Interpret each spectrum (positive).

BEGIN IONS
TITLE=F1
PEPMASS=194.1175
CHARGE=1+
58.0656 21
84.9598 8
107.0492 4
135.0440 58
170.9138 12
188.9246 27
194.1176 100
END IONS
[M]+ of C11H16NO2; best candidate, uncertain: (4-carboxyphenyl)methyl-trimethylazanium, C[N+](C)(C)Cc1ccc(C(=O)O)cc1. Elutes at 0.6 min.
Possible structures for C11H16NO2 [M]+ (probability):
- (4-carboxyphenyl)methyl-trimethylazanium, C[N+](C)(C)Cc1ccc(C(=O)O)cc1 68%
- (3-carboxyphenyl)methyl-trimethylazanium, C[N+](C)(C)Cc1cccc(C(=O)O)c1 3%
- other 29%
Peak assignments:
- 58.0656 C3H8N+
- 107.0492 C7H7O+ loss of C4H9NO
- 135.0440 C8H7O2+ loss of C3H9N
- 194.1176 C11H16NO2+ precursor

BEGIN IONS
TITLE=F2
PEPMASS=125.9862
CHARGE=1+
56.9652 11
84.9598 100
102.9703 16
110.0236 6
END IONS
Reads as calcium adduct ion (CaC3H4NO2+). Elutes at 0.6 min.

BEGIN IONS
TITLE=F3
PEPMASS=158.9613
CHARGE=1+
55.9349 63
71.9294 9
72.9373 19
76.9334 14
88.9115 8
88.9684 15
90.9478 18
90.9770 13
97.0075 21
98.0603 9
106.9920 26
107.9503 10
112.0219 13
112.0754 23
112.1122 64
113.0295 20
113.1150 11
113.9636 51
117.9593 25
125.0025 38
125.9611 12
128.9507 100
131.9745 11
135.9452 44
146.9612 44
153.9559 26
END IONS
Reads as iron adduct ion (FeC3H5NO3+). Elutes at 0.6 min.

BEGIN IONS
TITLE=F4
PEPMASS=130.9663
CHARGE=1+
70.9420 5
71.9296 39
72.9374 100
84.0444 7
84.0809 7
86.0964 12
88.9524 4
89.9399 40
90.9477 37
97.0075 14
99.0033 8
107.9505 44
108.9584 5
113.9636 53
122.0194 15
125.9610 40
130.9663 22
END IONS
Reads as iron adduct ion (FeC2H5NO2+). Elutes at 0.6 min.

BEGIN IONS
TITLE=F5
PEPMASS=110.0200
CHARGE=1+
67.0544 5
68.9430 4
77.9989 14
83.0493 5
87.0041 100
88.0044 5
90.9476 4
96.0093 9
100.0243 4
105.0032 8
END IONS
Reads as magnesium adduct ion (MgC2H4N3O+). A better scan would help confirm this. Elutes at 0.7 min.

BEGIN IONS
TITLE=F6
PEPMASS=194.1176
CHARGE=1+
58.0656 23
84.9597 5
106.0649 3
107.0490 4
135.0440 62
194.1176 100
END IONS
[M]+ of C11H16NO2; best candidate, uncertain: (4-carboxyphenyl)methyl-trimethylazanium, C[N+](C)(C)Cc1ccc(C(=O)O)cc1. Elutes at 2.1 min.
Possible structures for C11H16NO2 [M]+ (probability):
- (4-carboxyphenyl)methyl-trimethylazanium, C[N+](C)(C)Cc1ccc(C(=O)O)cc1 57%
- (3-carboxyphenyl)methyl-trimethylazanium, C[N+](C)(C)Cc1cccc(C(=O)O)c1 6%
- other 37%
Peak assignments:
- 58.0656 C3H8N+
- 106.0649 C7H8N+ loss of C4H8O2
- 107.0490 C7H7O+ loss of C4H9NO
- 135.0440 C8H7O2+ loss of C3H9N
- 194.1176 C11H16NO2+ precursor

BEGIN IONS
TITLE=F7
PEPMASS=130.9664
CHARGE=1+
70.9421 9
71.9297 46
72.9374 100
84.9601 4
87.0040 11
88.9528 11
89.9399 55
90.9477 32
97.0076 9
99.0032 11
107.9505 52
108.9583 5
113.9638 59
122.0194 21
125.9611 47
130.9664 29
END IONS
Reads as iron adduct ion (FeC2H5NO2+). Elutes at 2.1 min.

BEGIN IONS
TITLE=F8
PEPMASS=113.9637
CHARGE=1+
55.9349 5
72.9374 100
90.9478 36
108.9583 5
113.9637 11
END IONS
Likely inorganic or metal-containing ion. Elutes at 2.2 min.

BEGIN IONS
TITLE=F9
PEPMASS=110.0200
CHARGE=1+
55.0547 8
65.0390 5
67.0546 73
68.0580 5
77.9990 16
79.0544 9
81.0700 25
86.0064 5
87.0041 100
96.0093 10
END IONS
Reads as magnesium adduct ion (MgC2H4N3O+). A better scan would help confirm this. Elutes at 2.9 min.

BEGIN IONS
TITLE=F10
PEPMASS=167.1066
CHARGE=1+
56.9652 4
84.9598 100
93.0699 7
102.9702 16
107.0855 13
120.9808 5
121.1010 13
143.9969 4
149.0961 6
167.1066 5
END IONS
Ion formula C10H15O2+; adduct and structure open. Much of the strong signal is not assigned to this ion. Elutes at 3.7 min.

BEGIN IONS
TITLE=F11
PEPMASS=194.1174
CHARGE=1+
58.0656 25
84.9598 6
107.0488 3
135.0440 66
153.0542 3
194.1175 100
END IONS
[M]+ of C11H16NO2; best candidate, uncertain: (4-carboxyphenyl)methyl-trimethylazanium, C[N+](C)(C)Cc1ccc(C(=O)O)cc1. Elutes at 5.1 min.
Possible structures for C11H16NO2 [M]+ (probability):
- (4-carboxyphenyl)methyl-trimethylazanium, C[N+](C)(C)Cc1ccc(C(=O)O)cc1 56%
- (3-carboxyphenyl)methyl-trimethylazanium, C[N+](C)(C)Cc1cccc(C(=O)O)c1 6%
- other 38%
Peak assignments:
- 58.0656 C3H8N+
- 107.0488 C7H7O+ loss of C4H9NO
- 135.0440 C8H7O2+ loss of C3H9N
- 194.1175 C11H16NO2+ precursor

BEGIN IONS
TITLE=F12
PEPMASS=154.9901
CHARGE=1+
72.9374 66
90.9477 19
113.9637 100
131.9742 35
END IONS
Likely inorganic or metal-containing ion. Elutes at 5.2 min.

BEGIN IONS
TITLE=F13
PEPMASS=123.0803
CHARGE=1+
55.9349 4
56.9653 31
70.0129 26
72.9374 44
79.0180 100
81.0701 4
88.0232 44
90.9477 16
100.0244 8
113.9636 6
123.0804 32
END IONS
Ion C8H11O+, likely [M+H]+ of C8H10O; structure open. Much of the strong signal is not assigned to this ion. Elutes at 5.8 min.

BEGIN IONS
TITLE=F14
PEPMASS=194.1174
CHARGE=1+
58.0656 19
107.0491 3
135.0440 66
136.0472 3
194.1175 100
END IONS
[M]+ of C11H16NO2; best candidate, uncertain: (4-carboxyphenyl)methyl-trimethylazanium, C[N+](C)(C)Cc1ccc(C(=O)O)cc1. Elutes at 6.6 min.
Possible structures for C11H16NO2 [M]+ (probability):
- (4-carboxyphenyl)methyl-trimethylazanium, C[N+](C)(C)Cc1ccc(C(=O)O)cc1 58%
- (3-carboxyphenyl)methyl-trimethylazanium, C[N+](C)(C)Cc1cccc(C(=O)O)c1 6%
- other 36%
Peak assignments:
- 58.0656 C3H8N+
- 107.0491 C7H7O+ loss of C4H9NO
- 135.0440 C8H7O2+ loss of C3H9N
- 194.1175 C11H16NO2+ precursor

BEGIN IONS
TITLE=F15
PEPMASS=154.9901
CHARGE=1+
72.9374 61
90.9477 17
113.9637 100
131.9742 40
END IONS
Likely inorganic or metal-containing ion. Elutes at 6.7 min.

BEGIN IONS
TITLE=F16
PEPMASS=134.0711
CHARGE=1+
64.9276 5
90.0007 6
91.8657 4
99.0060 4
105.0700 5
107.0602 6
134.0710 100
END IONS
Ion formula C7H8N3+; adduct and structure open. A better scan would help confirm this. Elutes at 8.1 min.

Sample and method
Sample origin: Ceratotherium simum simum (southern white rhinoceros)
Instrument: Q Exactive
Sample: latitude and longitude as deposited: 32.88 N, 117.23 W; setting: zoo; health: healthy; extract: methanol-water (1:1); sex: female; method: C18 reverse phase, positive ESI, Q Exactive; material: feces
Study: SD Zoo - Rhino fecal samples 2019
